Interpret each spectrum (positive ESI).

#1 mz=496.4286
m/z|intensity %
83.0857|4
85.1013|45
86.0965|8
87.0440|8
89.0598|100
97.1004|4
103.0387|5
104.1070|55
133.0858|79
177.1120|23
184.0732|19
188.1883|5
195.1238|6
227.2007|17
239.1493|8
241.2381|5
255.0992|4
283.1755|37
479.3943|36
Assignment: Small ions: 133.0858 C6H13O3+, 104.1070 C5H14NO+, 103.0387 C4H7O3+, 89.0598 C4H9O2+, 87.0440 C4H7O2+, 86.0965 C5H12N+, 85.1013 C6H13+. Observed at 366 s.

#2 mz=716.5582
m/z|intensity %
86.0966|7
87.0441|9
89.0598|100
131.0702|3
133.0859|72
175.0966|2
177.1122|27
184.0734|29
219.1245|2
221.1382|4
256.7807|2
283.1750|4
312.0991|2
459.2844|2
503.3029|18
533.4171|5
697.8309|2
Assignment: Small ions: 133.0859 C6H13O3+, 89.0598 C4H9O2+, 87.0441 C4H7O2+, 86.0966 C5H12N+. Observed at 389 s.

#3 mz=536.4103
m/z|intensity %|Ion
86.0966|11|C5H12N+
99.0440|6|C5H7O2+
104.1070|100|C5H14NO+
124.9999|7|C2H6O4P+
133.0862|2|
143.0703|11|C7H11O3+
169.9546|2|
184.0734|18|
209.8551|2|
337.1856|2|
433.3635|12|
495.2641|2|
536.4081|27|precursor
Assignment: A weak lead: LPC O-20:1, C28H58NO6P, [M+H]+. Confidence 0.90. Observed at 378 s.

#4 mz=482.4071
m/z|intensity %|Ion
85.1013|3|
86.0965|1|
87.0442|2|
89.0598|100|
104.1070|10|
107.0703|2|
133.0859|60|
177.1122|18|
184.0733|3|
195.1229|4|
221.1390|1|
239.1493|4|C10H23O6+
283.1752|55|C12H27O7+
465.3789|3|
Assignment: C25H56NO7+; most likely C25H52O7 as [M+NH4]+. No structure assigned. Likely class: Organooxygen compounds. Confidence 0.88. Observed at 367 s.
Possible structures for C25H52O7 [M+NH4]+ (probability): CCCCCCCCCCCCCOCCOCCOCCOCCOCCOCCO: 0.27; CCCCCCCCCCCC(C)OCCOCCOCCOCCOCCOCCO (in silico): 0.08; none of these: 0.65

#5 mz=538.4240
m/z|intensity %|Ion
86.0965|10|C5H12N+
104.1070|100|C5H14NO+
124.9998|7|C2H6O4P+
184.0733|16|
538.4229|24|precursor
Assignment: C28H61NO6P+; most likely C28H60NO6P as [M+H]+. No structure assigned. Likely class: Glycerophospholipids. Confidence 0.88. Observed at 401 s.

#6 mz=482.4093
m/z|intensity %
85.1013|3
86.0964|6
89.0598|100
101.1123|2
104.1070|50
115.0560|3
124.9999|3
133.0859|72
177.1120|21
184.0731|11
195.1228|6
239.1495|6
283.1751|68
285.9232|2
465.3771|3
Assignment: Small ions: 133.0859 C6H13O3+, 104.1070 C5H14NO+, 89.0598 C4H9O2+, 86.0964 C5H12N+. Observed at 373 s.

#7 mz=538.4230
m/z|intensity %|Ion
86.0074|1|
86.0965|9|C5H12N+
104.1070|100|C5H14NO+
124.9998|6|C2H6O4P+
184.0733|17|
538.4227|23|precursor
Assignment: C28H61NO6P+; most likely C28H60NO6P as [M+H]+. No structure assigned. Likely class: Glycerophospholipids. Confidence 0.87. Observed at 392 s.

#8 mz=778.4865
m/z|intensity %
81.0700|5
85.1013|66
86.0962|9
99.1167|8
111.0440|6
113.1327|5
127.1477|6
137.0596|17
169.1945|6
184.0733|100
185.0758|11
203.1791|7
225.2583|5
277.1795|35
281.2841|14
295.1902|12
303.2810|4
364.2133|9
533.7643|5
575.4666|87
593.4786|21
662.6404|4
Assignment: Small ions: 169.1945 C12H25+, 127.1477 C9H19+, 113.1327 C8H17+, 111.0440 C6H7O2+, 99.1167 C7H15+, 86.0962 C5H12N+, 85.1013 C6H13+, 81.0700 C6H9+. Observed at 394 s.

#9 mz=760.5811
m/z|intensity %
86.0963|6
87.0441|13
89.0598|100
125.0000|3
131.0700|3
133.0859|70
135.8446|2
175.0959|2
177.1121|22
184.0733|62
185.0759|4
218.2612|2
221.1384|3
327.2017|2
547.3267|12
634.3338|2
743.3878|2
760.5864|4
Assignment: Small ions: 133.0859 C6H13O3+, 89.0598 C4H9O2+, 87.0441 C4H7O2+, 86.0963 C5H12N+. Observed at 385 s.

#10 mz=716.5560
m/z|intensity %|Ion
86.0966|3|
87.0442|9|C4H7O2+
89.0598|100|C4H9O2+
117.0911|2|
131.0701|4|
133.0859|78|C6H13O3+
175.0966|3|
177.1121|22|C8H17O4+
184.0732|19|
221.1378|4|C10H21O5+
235.1593|1|
239.1478|2|
280.2072|1|
283.1750|2|
353.2152|2|
389.3295|2|
459.2782|3|
503.3064|18|C22H47O12+
533.4232|3|
657.4004|2|
716.5494|5|precursor
Assignment: C36H78NO12+; most likely C36H74O12 as [M+NH4]+. No structure assigned. Likely class: Organooxygen compounds. Confidence 0.76. Observed at 387 s.
Possible structures for C36H74O12 [M+NH4]+ (probability): CCCCCCCCCCCCCCOCCOCCOCCOCCOCCOCCOCCOCCOCCOCCOCCO: 0.46; none of these: 0.54

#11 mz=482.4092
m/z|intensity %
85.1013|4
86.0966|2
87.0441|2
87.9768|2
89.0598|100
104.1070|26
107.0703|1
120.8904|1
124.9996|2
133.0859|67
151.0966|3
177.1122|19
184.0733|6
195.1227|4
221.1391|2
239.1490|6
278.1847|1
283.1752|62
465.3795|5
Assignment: Small ions: 133.0859 C6H13O3+, 104.1070 C5H14NO+, 89.0598 C4H9O2+. Observed at 367 s.

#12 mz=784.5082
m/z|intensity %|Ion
85.1016|2|
86.0965|26|C5H12N+
87.1134|2|
112.0736|1|
124.9999|3|
146.9819|9|C2H5NaO4P+
184.0733|31|
303.1567|3|
321.1661|3|
601.4431|100|
716.9398|1|
725.4360|50|C37H67NaO10P+ (C3H9N lost)
784.5092|30|precursor
Assignment: Probably PC 32:2;O2, C40H76NO10P, as [M+Na]+. Confidence 0.75. Observed at 401 s.

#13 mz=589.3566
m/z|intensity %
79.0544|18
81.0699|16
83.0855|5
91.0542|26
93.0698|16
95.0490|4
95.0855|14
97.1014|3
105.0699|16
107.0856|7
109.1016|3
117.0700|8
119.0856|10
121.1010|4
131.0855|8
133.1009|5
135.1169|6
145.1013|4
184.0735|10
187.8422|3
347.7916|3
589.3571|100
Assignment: Small ions: 145.1013 C11H13+, 135.1169 C10H15+, 133.1009 C10H13+, 131.0855 C10H11+, 121.1010 C9H13+, 119.0856 C9H11+, 117.0700 C9H9+, 109.1016 C8H13+, 107.0856 C8H11+, 105.0699 C8H9+, 97.1014 C7H13+, 95.0855 C7H11+, 95.0490 C6H7O+, 93.0698 C7H9+, 91.0542 C7H7+, 83.0855 C6H11+, 81.0699 C6H9+, 79.0544 C6H7+. Observed at 397 s.

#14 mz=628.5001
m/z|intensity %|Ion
87.0443|5|C4H7O2+
89.0598|100|C4H9O2+
107.0703|2|
131.0703|3|
131.9701|1|
133.0860|81|C6H13O3+
151.0960|1|
175.0964|3|
177.1122|25|C8H17O4+
184.0732|3|
221.1387|4|
239.1502|2|
283.1745|3|
309.1909|1|
327.2024|4|
329.1366|2|
371.2273|3|
415.2536|28|C18H39O10+
415.3061|2|
469.0383|1|
508.4930|1|
628.4973|3|precursor
Assignment: Tentatively CCCCCCCCCCCCCCOCCOCCOCCOCCOCCOCCOCCOCCOCCO or a related isomer (C32H66O10, [M+NH4]+). Likely class: Organooxygen compounds. Confidence 0.65. Observed at 392 s.
Possible structures for C32H66O10 [M+NH4]+ (probability): CCCCCCCCCCCCCCOCCOCCOCCOCCOCCOCCOCCOCCOCCO: 0.65; none of these: 0.35

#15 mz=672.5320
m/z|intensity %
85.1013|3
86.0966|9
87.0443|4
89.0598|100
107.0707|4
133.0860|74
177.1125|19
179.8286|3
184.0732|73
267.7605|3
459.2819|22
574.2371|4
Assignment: Small ions: 133.0860 C6H13O3+, 89.0598 C4H9O2+, 86.0966 C5H12N+. Observed at 393 s.

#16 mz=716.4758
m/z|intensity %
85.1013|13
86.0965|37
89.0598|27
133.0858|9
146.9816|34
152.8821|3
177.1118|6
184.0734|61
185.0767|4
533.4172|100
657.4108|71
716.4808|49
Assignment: Small ions: 133.0858 C6H13O3+, 89.0598 C4H9O2+, 86.0965 C5H12N+, 85.1013 C6H13+. Observed at 396 s.

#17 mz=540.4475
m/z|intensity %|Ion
85.1013|3|
87.0440|2|
89.0598|100|
104.1068|2|
107.0699|2|
133.0859|71|
177.1120|16|
184.0737|2|
195.1230|2|
239.1492|5|C10H23O6+
283.1751|2|
327.2015|47|C14H31O8+
528.3133|2|
Assignment: Tentatively CCCCCCCCCCCCCCOCCOCCOCCOCCOCCOCCOCCO or a related isomer (C28H58O8, [M+NH4]+). Likely class: Organooxygen compounds. Confidence 0.61. Observed at 397 s.
Possible structures for C28H58O8 [M+NH4]+ (probability): CCCCCCCCCCCCCCOCCOCCOCCOCCOCCOCCOCCO: 0.61; none of these: 0.39

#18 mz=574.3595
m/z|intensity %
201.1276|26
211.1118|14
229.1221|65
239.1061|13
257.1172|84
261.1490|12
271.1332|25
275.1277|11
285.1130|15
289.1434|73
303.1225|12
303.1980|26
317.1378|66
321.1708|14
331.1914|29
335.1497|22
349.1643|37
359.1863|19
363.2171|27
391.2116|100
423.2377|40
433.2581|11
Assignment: No annotation. Observed at 396 s.

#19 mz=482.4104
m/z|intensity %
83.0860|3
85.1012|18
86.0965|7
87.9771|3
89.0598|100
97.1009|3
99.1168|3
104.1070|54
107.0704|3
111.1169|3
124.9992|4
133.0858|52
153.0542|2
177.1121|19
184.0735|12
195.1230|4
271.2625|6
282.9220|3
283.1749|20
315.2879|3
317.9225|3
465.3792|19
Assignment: Small ions: 133.0858 C6H13O3+, 104.1070 C5H14NO+, 89.0598 C4H9O2+, 86.0965 C5H12N+, 85.1012 C6H13+. Observed at 378 s.

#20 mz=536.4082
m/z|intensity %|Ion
86.0966|11|C5H12N+
89.0599|1|
99.0443|1|
104.1070|100|C5H14NO+
116.1071|2|
125.0001|8|C2H6O4P+
143.0702|2|
184.0733|18|
536.4080|28|precursor
Assignment: Probably LPC O-20:1, C28H58NO6P, as [M+H]+. Confidence 0.87. Observed at 373 s.

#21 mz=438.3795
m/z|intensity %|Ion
85.1013|2|
87.0441|1|
89.0598|100|
107.0704|3|
133.0860|75|
151.0966|7|C6H15O4+
177.1122|12|
195.1228|5|C8H19O5+
239.1490|96|C10H23O6+
421.3558|2|
Assignment: C23H52NO6+; most likely C23H48O6 as [M+NH4]+. No structure assigned. Likely class: Organooxygen compounds. Confidence 0.89. Observed at 373 s.
Possible structures for C23H48O6 [M+NH4]+ (probability): 2-[2-[2-[2-(2-tridecoxyethoxy)ethoxy]ethoxy]ethoxy]ethanol, CCCCCCCCCCCCCOCCOCCOCCOCCOCCO: 0.20; CCCCCCCCCCCC(C)OCCOCCOCCOCCOCCO (in silico): 0.11; none of these: 0.69

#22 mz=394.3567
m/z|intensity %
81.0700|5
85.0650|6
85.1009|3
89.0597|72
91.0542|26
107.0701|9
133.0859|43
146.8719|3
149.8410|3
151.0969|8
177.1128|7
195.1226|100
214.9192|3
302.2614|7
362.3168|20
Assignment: Small ions: 133.0859 C6H13O3+, 107.0701 C4H11O3+, 91.0542 C7H7+, 89.0597 C4H9O2+, 85.0650 C5H9O+. Observed at 377 s.

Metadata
Source: Tunicata
Mass spectrometer: Q Exactive
Preparation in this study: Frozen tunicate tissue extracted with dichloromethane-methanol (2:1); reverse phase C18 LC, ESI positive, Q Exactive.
Extract: dichloromethane-methanol (2:1)
Strain: Didemnum sp - Yellow
Method: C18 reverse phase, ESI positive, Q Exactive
Material: tunicate tissue
Study: IIN OSU South African Tunicate samples curated
